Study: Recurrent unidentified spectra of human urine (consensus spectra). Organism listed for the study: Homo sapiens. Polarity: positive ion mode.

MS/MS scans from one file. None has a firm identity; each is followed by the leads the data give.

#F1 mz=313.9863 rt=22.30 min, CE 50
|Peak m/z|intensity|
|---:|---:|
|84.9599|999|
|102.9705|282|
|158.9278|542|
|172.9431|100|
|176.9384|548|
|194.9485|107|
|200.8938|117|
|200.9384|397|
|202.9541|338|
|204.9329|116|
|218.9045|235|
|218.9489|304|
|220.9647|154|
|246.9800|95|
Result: Reads as inorganic or metal-containing ion.

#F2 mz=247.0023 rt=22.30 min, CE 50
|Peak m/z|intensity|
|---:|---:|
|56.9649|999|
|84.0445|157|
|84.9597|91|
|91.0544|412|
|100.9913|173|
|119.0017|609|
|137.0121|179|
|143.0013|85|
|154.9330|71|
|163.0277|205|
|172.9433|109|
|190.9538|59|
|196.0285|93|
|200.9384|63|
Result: Likely calcium adduct ion: CaC9H7N2O4+.

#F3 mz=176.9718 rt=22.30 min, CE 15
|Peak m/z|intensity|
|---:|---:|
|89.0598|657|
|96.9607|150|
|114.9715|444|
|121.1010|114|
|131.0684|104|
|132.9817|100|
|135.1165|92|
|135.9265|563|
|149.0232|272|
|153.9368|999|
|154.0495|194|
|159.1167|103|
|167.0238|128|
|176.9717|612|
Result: Likely iron adduct ion: FeC3H7NO4+. This scan alone may not settle the call.

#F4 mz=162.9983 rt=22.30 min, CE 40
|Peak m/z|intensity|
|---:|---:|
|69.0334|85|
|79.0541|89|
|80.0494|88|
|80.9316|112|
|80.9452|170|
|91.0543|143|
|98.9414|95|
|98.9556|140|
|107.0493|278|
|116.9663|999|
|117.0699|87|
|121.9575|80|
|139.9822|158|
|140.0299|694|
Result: No formula scored well. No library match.

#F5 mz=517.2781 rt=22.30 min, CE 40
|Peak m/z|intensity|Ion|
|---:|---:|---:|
|56.0649|58||
|80.9480|77||
|100.8881|69||
|162.9496|59|CNaO8+|
|166.9714|48||
|169.8840|50||
|178.2255|62||
|199.0216|63|C6H8NaO6+|
|249.0862|75||
|259.2950|48||
|341.2459|999|C21H34NaO2+|
|474.0620|52||
|480.2854|60||
|506.2343|53||
Result: Tentative composition C27H42NaO8+. This scan alone may not settle the call.

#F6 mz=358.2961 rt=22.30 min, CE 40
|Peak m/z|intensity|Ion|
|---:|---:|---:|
|57.0700|34||
|60.0809|46|C3H10N+|
|80.9480|76||
|84.9599|54||
|85.0287|999|C4H5O2+|
|90.9767|61||
|95.0857|49|C7H11+|
|107.0906|32||
|124.8326|35||
|150.1178|33||
|158.9282|33||
|204.9333|35||
|266.1784|35||
|307.8563|59||
Result: Tentative composition C20H40NO4+. This scan alone may not settle the call.

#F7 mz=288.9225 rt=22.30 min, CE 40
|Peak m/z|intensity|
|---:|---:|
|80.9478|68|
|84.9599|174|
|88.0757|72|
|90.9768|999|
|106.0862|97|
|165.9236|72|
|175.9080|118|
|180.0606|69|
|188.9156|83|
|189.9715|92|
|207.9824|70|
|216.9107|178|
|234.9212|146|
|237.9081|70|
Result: Reads as inorganic or metal-containing ion.

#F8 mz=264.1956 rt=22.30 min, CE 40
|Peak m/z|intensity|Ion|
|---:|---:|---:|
|58.0653|999|C3H8N+|
|84.9599|169||
|102.9703|33||
Result: [M+H]+ of C16H25NO2; best candidate, uncertain: Tramadol, COc1cccc(C2(O)CCCCC2CN(C)C)c1. This scan alone may not settle the call.
Structure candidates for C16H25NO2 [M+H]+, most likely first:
- Tramadol, COc1cccc(C2(O)CCCCC2CN(C)C)c1 (52%)
- CC1CCCC(CN(C)C)C1(O)c1cccc(O)c1 (11%)
- Desvenlafaxine, CN(C)CC(c1ccc(O)cc1)C1(O)CCCCC1 (10%)
- CC1CCC(CN(C)C)C(O)(c2cccc(O)c2)C1 (3%)
- none of these (24%)

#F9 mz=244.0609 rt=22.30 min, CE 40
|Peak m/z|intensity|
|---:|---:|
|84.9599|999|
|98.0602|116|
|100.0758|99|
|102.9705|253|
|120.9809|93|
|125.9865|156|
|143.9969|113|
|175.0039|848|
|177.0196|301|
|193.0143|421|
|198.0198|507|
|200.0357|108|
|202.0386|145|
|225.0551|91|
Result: Likely calcium adduct ion: CaC8H13N4ONa+.

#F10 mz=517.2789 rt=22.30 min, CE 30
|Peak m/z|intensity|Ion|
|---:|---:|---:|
|80.9480|58||
|178.2299|34||
|223.1367|42||
|226.9830|41||
|249.0864|46||
|292.9401|37||
|297.0500|42||
|336.6943|42||
|341.2455|999|C21H34NaO2+|
|487.8874|39||
|499.1862|43||
|517.2772|71|C27H42NaO8+ (precursor)|
Result: Ion formula C27H42NaO8+; adduct and structure open. This scan alone may not settle the call.

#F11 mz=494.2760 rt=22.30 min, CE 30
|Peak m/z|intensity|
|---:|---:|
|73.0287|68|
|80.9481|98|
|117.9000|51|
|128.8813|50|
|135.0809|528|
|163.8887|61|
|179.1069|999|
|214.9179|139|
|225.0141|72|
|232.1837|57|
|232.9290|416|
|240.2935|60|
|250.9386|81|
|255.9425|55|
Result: By mass alone: 135.0809 C9H11O+, 73.0287 C3H5O2+. No formula scored well. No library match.

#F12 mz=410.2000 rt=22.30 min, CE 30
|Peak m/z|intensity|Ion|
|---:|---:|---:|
|76.0215|108|C2H6NS+|
|80.9478|140||
|82.9448|104||
|84.0444|84|C4H6NO+|
|119.0852|119|C9H11+|
|122.0271|999|C3H8NO2S+|
|130.0500|379|C5H8NO3+|
|131.0853|108|C10H11+|
|145.1011|119|C11H13+|
|146.0269|92|C5H8NO2S+|
|164.0375|253|C5H10NO3S+|
|178.2274|97||
|186.0194|106||
|187.1480|181|C14H19+|
Result: C21H32NO5S+; most likely C21H31NO5S as [M+H]+. No structure assigned.
Structure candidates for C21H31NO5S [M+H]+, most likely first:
- CCCCCC=CC=CC=CC=CC(CC(=O)O)SCC(NC(C)=O)C(=O)O (in silico) (20%)
- none of these (80%)

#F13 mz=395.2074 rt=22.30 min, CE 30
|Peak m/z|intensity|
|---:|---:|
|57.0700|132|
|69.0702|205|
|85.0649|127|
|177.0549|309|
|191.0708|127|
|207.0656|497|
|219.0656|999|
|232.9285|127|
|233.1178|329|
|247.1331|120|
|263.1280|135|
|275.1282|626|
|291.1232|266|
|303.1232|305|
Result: Likely calcium adduct ion: CaC15H35N2O7+.

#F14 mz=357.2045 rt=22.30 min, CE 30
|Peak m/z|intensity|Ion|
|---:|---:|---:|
|80.9481|12||
|90.9769|13||
|121.1014|14|C9H13+|
|135.1169|16|C10H15+|
|147.1175|12|C11H15+|
|149.1327|13|C11H17+|
|215.1802|12|C16H23+|
|261.1848|17|C17H25O2+|
|305.8570|22||
|329.2099|12|C19H30NaO3+|
|333.8531|23||
|339.1935|120|C20H28NaO3+|
|355.1560|13||
|357.2043|999|C20H30NaO4+ (precursor)|
Result: Tentative composition C20H30NaO4+.

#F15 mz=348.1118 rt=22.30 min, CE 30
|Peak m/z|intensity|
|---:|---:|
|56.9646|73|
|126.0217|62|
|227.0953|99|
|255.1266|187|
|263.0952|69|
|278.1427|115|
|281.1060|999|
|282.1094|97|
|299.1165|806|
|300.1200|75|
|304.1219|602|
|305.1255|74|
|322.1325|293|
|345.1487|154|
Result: Reads as metal adduct ion.

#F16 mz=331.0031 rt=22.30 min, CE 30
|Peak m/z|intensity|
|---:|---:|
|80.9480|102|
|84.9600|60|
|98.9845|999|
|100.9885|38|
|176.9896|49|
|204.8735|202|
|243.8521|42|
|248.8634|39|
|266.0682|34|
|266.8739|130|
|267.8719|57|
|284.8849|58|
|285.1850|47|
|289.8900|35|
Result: Reads as inorganic or metal-containing ion.

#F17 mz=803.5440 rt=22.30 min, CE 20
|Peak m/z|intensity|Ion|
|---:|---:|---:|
|413.2665|999|C24H38NaO4+|
Result: Ion formula C48H76NaO8+; adduct and structure open. This scan alone may not settle the call.

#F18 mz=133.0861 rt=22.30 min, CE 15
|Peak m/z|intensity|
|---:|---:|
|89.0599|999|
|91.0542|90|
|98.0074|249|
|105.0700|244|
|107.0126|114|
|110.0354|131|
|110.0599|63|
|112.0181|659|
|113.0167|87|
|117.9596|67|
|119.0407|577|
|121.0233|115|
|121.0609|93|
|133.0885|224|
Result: Ion formula C6H13O3+; adduct and structure open. May be an in-source fragment.

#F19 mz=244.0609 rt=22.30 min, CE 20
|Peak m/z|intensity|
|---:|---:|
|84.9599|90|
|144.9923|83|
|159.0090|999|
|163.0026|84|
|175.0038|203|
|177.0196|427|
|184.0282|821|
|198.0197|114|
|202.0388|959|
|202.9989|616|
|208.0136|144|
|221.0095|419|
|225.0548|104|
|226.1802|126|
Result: Likely calcium adduct ion: CaC8H13N4ONa+. This scan alone may not settle the call.

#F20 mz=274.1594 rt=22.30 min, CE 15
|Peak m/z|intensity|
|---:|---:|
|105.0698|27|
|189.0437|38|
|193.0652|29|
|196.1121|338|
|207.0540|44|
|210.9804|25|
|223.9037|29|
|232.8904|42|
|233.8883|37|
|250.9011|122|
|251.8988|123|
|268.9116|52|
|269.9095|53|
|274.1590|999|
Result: C20H20N+; most likely C20H19N as [M+H]+. No structure assigned.

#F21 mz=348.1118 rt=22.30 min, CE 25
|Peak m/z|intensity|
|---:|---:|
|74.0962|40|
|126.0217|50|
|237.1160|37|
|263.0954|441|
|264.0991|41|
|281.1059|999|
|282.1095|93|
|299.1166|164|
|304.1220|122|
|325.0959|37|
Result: Reads as metal adduct ion.

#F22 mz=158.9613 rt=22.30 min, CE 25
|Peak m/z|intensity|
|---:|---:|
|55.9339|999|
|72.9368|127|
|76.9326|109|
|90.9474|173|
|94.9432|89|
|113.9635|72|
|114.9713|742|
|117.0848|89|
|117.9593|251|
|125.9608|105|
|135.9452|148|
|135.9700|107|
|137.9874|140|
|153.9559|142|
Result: Reads as inorganic or metal-containing ion.

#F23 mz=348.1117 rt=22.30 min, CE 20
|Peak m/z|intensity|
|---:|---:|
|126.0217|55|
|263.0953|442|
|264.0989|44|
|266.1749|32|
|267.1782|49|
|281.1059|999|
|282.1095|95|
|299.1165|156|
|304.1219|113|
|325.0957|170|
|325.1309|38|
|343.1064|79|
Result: Reads as metal adduct ion.

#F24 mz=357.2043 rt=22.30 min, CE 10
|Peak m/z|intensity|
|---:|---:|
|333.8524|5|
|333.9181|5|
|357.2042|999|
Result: Ion formula C20H30NaO4+; adduct and structure open. This scan alone may not settle the call.

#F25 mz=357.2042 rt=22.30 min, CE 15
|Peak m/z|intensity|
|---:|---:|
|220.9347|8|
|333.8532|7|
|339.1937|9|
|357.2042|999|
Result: C20H30NaO4+; most likely C20H30O4 as [M+Na]+. No structure assigned.

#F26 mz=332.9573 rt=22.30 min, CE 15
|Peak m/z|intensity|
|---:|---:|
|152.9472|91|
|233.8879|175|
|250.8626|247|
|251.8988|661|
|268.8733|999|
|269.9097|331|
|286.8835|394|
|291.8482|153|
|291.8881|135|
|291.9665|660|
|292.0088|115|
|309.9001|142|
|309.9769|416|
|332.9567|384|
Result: Reads as inorganic or metal-containing ion.

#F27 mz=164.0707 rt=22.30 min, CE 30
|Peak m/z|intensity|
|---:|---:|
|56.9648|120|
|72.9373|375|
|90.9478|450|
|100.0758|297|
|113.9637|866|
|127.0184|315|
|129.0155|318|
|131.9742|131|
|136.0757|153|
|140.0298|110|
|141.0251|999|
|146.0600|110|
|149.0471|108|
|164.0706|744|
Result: Tentative composition C9H10NO2+. Much of the strong signal is not assigned to this ion.

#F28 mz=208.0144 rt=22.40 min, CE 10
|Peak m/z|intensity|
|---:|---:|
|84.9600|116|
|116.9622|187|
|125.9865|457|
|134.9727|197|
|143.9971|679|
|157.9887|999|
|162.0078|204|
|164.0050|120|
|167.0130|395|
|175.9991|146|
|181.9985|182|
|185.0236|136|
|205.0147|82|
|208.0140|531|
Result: Reads as inorganic or metal-containing ion. This scan alone may not settle the call.

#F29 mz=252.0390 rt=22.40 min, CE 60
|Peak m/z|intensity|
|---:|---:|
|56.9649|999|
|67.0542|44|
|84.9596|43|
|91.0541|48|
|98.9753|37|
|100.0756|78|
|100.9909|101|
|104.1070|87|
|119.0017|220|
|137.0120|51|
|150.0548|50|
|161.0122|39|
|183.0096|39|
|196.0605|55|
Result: Reads as inorganic or metal-containing ion. This scan alone may not settle the call.
